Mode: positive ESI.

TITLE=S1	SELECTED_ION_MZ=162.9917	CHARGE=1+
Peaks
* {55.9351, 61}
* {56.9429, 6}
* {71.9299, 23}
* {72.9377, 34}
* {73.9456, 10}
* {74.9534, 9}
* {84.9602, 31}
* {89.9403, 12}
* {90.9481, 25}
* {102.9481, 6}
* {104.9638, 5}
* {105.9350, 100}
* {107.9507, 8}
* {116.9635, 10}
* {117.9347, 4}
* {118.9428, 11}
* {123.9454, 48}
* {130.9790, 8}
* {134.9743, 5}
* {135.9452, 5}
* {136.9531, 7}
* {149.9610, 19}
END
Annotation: Likely inorganic or metal-containing ion. The spectrum may be mixed. tR 50 s. Collision energy 40.

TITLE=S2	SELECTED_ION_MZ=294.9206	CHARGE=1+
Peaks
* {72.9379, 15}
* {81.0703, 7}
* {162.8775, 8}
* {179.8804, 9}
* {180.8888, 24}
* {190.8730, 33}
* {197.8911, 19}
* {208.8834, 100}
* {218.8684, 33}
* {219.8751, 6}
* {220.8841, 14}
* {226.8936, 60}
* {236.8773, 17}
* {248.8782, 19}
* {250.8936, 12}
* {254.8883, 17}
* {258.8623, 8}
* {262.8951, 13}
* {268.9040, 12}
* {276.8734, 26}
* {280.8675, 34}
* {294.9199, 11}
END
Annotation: Likely inorganic or metal-containing ion. The spectrum may be mixed. tR 48 s. Collision energy 40.

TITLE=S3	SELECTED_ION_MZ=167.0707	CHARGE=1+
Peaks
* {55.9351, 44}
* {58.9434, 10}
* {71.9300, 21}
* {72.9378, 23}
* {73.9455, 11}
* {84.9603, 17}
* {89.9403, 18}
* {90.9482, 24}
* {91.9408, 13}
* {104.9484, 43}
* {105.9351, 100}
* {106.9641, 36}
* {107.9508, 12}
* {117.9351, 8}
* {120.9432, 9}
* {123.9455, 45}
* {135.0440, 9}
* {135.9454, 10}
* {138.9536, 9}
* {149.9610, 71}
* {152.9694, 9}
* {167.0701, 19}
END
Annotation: Likely inorganic or metal-containing ion. The spectrum may be mixed. tR 50 s. Collision energy 40.

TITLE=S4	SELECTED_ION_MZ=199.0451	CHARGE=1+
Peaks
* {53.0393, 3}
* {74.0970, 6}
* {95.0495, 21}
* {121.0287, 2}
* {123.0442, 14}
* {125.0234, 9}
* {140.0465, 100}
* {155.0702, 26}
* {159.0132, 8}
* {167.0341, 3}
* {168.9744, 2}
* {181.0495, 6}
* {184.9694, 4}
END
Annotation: No formula scored well. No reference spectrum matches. The spectrum may be mixed. tR 48 s. Collision energy 40.

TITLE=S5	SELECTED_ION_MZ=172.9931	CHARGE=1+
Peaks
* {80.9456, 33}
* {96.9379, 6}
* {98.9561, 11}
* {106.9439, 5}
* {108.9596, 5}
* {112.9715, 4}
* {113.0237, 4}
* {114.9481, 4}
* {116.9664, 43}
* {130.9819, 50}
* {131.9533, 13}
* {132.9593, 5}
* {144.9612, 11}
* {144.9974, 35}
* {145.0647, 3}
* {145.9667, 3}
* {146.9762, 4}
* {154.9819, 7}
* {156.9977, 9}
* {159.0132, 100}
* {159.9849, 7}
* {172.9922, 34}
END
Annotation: Likely inorganic or metal-containing ion. The spectrum may be mixed. tR 50 s. Collision energy 40.

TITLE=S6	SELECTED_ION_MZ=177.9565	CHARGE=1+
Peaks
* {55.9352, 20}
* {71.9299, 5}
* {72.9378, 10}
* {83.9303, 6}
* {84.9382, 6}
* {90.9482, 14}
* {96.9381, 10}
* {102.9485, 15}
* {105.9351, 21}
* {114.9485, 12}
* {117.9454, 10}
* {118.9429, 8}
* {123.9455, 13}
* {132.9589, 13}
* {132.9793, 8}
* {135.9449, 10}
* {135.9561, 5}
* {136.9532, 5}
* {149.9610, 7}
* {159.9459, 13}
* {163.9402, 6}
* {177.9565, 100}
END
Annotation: Likely inorganic or metal-containing ion. tR 49 s. Collision energy 40.

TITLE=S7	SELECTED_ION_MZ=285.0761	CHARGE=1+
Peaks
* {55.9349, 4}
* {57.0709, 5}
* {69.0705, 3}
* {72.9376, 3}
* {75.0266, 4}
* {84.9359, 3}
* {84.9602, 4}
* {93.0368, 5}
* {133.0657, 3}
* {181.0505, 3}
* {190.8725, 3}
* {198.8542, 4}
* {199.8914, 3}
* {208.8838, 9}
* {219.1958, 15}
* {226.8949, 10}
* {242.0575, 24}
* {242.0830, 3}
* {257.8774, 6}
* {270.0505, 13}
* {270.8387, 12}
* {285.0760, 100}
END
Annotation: Composition C16H13O5+; not identified further. The spectrum may be mixed. tR 50 s. Collision energy 40.

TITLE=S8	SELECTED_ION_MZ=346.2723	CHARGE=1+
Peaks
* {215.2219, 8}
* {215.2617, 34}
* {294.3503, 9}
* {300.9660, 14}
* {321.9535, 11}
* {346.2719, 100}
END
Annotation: Best ion formula, uncertain: C20H37NNaO2+. Another ion of the same compound would help confirm this. tR 48 s. Collision energy 40.

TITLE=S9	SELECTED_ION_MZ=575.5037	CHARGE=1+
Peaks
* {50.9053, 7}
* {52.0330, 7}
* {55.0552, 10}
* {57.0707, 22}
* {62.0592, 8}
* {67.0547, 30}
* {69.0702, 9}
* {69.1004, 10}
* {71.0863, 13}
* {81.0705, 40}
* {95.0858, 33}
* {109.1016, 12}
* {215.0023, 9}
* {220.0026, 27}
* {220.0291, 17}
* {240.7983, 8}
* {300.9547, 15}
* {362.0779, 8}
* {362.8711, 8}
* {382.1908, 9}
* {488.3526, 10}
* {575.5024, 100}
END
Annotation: Best ion formula, uncertain: C37H67O4+. tR 49 s. Collision energy 40.
Assigned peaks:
m/z 55.0552 C4H7+
m/z 57.0707 C4H9+
m/z 67.0547 C5H7+
m/z 69.0702 C5H9+
m/z 71.0863 C5H11+
m/z 81.0705 C6H9+
m/z 95.0858 C7H11+
m/z 109.1016 C8H13+
m/z 575.5024 precursor

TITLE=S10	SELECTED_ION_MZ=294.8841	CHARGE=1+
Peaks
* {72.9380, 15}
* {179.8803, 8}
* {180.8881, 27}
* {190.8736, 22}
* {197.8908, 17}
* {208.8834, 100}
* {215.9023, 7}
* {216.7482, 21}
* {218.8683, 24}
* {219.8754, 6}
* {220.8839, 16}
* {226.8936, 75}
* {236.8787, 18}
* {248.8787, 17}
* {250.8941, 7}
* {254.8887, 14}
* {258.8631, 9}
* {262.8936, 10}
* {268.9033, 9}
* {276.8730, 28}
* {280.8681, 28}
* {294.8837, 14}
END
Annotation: Likely inorganic or metal-containing ion. tR 50 s. Collision energy 40.

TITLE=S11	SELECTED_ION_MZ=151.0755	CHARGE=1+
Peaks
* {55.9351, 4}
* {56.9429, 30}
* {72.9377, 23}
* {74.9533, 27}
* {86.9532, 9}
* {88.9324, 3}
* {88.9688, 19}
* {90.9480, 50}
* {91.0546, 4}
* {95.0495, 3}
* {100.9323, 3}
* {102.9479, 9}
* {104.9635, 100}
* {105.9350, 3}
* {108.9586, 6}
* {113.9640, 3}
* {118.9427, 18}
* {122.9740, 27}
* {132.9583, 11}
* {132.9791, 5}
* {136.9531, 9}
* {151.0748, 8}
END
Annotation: Likely inorganic or metal-containing ion. The spectrum may be mixed. tR 49 s. Collision energy 40.

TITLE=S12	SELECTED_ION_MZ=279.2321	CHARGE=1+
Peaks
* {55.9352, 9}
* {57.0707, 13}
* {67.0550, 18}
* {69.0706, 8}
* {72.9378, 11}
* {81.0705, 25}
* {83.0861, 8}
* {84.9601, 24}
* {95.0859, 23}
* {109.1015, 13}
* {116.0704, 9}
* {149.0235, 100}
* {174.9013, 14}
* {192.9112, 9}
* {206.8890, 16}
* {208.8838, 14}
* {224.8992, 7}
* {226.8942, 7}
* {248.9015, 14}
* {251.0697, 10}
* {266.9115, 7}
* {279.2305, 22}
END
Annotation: Composition C18H31O2+; not identified further. Some main peaks are unassigned, so the spectrum may be mixed. The spectrum may be mixed. tR 49 s. Collision energy 40.

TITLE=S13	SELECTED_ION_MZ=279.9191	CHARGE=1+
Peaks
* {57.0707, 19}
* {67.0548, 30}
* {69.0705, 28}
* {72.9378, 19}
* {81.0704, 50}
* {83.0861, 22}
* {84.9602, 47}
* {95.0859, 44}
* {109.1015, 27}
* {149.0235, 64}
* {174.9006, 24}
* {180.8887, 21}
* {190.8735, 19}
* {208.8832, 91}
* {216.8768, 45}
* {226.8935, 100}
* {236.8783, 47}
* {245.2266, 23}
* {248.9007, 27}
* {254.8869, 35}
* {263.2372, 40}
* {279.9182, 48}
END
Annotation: Fragments with one fitting formula: 69.0705 C5H9+, 67.0548 C5H7+, 57.0707 C4H9+. No formula scored well. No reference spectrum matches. The spectrum may be mixed. tR 50 s. Collision energy 40.

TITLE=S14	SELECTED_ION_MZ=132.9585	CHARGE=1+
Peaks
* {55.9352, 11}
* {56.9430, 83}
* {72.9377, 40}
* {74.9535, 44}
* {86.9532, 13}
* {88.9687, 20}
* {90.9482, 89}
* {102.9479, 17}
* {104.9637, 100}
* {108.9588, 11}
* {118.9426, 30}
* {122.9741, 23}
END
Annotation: Likely inorganic or metal-containing ion. tR 49 s. Collision energy 40.

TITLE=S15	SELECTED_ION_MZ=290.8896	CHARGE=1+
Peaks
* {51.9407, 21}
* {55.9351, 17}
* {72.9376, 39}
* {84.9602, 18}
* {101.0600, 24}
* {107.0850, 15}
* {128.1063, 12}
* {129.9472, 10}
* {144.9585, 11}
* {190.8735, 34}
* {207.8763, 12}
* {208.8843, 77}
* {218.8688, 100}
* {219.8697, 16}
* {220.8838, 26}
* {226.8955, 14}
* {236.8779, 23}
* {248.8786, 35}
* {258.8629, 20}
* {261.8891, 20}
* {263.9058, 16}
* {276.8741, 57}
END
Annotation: Likely inorganic or metal-containing ion. The spectrum may be mixed. tR 48 s. Collision energy 40.

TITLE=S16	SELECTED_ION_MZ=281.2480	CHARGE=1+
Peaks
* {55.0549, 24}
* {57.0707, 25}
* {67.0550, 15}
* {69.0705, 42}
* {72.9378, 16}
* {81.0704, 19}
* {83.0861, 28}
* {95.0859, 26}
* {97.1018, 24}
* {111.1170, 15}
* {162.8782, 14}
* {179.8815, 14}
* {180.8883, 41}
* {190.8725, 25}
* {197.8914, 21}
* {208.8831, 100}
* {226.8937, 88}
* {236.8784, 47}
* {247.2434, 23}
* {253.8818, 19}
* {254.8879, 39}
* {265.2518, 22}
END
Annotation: Composition C18H33O2+; not identified further. Another ion of the same compound would help confirm this. Some main peaks are unassigned, so the spectrum may be mixed. The spectrum may be mixed. tR 49 s. Collision energy 40.

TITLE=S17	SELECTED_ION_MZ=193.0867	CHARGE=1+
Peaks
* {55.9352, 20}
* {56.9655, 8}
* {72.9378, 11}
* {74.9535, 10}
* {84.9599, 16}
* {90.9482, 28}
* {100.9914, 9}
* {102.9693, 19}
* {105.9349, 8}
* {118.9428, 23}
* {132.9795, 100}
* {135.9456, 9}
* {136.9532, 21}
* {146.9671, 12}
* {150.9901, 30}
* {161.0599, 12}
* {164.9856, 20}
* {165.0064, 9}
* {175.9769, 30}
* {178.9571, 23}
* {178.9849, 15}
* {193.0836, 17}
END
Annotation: Probably not a sample metabolite as such: calcium adduct ion, CaC6H16N3Na+. The spectrum may be mixed. tR 48 s. Collision energy 40.

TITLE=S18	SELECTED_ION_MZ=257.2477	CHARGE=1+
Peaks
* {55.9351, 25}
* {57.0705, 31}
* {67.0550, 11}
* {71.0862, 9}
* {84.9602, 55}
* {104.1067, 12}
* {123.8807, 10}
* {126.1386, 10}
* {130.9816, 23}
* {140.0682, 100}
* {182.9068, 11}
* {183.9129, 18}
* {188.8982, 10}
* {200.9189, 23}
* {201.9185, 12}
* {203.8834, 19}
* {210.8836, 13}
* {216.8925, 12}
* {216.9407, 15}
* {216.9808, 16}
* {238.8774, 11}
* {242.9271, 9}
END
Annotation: Best ion formula, uncertain: C16H33O2+. This scan alone may not settle the call. Some main peaks are unassigned, so the spectrum may be mixed. The spectrum may be mixed. tR 49 s. Collision energy 40.

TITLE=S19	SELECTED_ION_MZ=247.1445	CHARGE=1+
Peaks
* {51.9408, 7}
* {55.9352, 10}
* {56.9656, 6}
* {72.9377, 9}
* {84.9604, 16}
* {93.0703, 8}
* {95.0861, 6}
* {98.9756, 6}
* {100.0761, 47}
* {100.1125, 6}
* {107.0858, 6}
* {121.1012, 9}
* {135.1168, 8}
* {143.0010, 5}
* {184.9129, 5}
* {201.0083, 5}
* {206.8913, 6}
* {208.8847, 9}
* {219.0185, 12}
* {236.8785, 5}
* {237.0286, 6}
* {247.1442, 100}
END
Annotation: Fragments with one fitting formula: 135.1168 C10H15+, 121.1012 C9H13+, 107.0858 C8H11+, 100.1125 C6H14N+, 100.0761 C5H10NO+, 95.0861 C7H11+, 93.0703 C7H9+. No formula scored well. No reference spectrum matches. The spectrum may be mixed. tR 48 s. Collision energy 40.

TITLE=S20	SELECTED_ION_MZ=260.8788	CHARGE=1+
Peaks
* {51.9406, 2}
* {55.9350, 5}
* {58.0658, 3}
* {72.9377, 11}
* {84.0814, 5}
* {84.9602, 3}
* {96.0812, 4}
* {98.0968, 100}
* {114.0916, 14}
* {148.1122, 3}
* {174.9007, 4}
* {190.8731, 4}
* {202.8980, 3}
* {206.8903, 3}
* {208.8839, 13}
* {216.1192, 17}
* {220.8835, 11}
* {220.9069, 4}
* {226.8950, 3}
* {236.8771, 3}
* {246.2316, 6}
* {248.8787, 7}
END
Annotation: No formula scored well. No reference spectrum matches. The spectrum may be mixed. tR 50 s. Collision energy 40.

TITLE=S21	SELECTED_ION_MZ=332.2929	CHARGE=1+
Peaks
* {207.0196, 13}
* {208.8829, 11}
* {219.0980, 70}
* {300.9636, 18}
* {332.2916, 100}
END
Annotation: Best ion formula, uncertain: C20H39NNaO+. Another ion of the same compound would help confirm this. tR 48 s. Collision energy 40.

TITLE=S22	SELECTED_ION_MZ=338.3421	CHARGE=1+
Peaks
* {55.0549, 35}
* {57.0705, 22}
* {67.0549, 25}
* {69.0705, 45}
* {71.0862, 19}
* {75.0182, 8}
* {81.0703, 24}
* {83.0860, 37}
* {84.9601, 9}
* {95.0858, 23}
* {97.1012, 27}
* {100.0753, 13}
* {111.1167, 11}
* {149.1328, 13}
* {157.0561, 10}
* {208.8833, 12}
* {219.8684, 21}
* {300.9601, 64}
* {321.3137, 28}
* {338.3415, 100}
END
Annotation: Composition C22H44NO+; not identified further. tR 49 s. Collision energy 40.
Assigned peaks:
m/z 55.0549 C4H7+
m/z 57.0705 C4H9+
m/z 67.0549 C5H7+
m/z 69.0705 C5H9+
m/z 71.0862 C5H11+
m/z 81.0703 C6H9+
m/z 83.0860 C6H11+
m/z 95.0858 C7H11+
m/z 97.1012 C7H13+
m/z 100.0753 C5H10NO+
m/z 111.1167 C8H15+
m/z 149.1328 C11H17+
m/z 338.3415 precursor

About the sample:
Source: Triticum aestivum
Mass spectrometer: Thermo Q Exactive HF-X Orbitrap
Sample metadata: material: grain; extract: 80% methanol; method: positive polarity, C18; strain: Zhoumai 22; chromatography: Reversed phase; Thermo Hypersil GOLD C18 (100 x 2.1mm, 1.9um); cultivar: ZM22
Project: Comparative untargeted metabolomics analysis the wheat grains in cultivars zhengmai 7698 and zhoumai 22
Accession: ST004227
